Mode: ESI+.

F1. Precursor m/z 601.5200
strong (>30%): 601.5206 [C39H69O4+ (precursor)]
medium (5-30%): 95.0855 [C7H11+] 109.1013 [C8H13+] 121.1014 [C9H13+] 123.1171 [C9H15+] 135.1172 [C10H15+] 149.1329 [C11H17+] 263.2377 [C18H31O+] 265.2533 [C18H33O+]
weak (<5%): 91.0541 [C7H7+] 93.0699 [C7H9+] 97.1012 [C7H13+] 99.0805 [C6H11O+] 105.0699 [C8H9+] 107.0857 [C8H11+] 111.0806 [C7H11O+] 111.1170 [C8H15+] 119.0858 [C9H11+] 133.1015 [C10H13+] 137.1329 [C10H17+] 139.1121 [C9H15O+] 147.1173 [C11H15+] 151.1486 [C11H19+] 153.1276 [C10H17O+] 161.1330 [C12H17+] 163.1486 [C12H19+] 165.1642 [C12H21+] 175.1485 [C13H19+] 177.1643 [C13H21+] 189.1642 [C14H21+] 245.2273 [C18H29+] 247.2428 [C18H31+] 319.2635 [C21H35O2+] 339.2904 [C21H39O3+] 527.4838 [C36H63O2+ loss of C3H6O2] 545.4946 [C36H65O3+ loss of C3H4O]
Result: Tentative composition C39H69O4+. Retention time: 28.3 min.

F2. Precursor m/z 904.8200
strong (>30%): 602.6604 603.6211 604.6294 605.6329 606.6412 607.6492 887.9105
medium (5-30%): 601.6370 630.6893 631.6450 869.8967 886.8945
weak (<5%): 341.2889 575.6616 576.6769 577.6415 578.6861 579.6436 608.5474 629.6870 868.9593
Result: Tentative composition C57H108NO6+. What was isolated is the M+2 isotope of that ion. Retention time: 28.3 min.

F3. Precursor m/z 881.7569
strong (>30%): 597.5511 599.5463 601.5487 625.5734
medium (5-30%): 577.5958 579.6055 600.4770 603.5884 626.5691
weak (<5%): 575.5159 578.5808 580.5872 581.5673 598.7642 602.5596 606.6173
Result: Composition C55H102NaO6+; not identified further. A better scan would help confirm this. Retention time: 28.4 min.

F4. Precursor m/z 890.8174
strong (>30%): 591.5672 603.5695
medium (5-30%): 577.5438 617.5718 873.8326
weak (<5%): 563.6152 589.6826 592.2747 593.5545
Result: Tentative composition C56H108NO6+. A better scan would help confirm this. Retention time: 28.4 min.

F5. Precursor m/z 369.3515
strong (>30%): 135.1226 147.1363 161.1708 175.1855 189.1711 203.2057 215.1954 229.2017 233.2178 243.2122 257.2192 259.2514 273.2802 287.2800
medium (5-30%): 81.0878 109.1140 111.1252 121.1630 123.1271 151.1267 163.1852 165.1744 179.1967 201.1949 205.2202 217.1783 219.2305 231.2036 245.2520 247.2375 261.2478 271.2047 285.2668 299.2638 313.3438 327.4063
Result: Tentative composition C27H45+. Much of the strong signal is not assigned to this ion. Retention time: 28.4 min.

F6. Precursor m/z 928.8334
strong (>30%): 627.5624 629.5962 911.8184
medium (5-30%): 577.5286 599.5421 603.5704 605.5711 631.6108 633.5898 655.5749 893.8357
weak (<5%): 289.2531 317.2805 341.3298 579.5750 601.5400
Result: Composition C59H110NO6+; not identified further. Retention time: 28.5 min.

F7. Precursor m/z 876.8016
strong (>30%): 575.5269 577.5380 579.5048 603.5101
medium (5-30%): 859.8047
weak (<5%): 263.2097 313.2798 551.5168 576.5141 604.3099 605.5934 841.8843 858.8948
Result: Tentative composition C55H106NO6+. A better scan would help confirm this. Retention time: 28.5 min.

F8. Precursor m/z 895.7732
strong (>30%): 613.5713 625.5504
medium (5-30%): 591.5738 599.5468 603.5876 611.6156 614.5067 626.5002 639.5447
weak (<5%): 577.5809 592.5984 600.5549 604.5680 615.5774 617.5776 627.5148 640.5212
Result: Composition C56H104NaO6+; not identified further. A better scan would help confirm this. Retention time: 28.5 min.

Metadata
Species: Homo sapiens
MS platform: LTQ Velos ETD
Preparation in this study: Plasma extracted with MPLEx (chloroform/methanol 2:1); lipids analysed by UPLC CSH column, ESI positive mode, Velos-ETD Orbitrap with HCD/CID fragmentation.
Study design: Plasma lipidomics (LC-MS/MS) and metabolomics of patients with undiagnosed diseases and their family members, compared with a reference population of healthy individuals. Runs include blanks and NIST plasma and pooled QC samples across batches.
Method: LC-MS/MS lipidomics, positive mode
Material: blood plasma
Study: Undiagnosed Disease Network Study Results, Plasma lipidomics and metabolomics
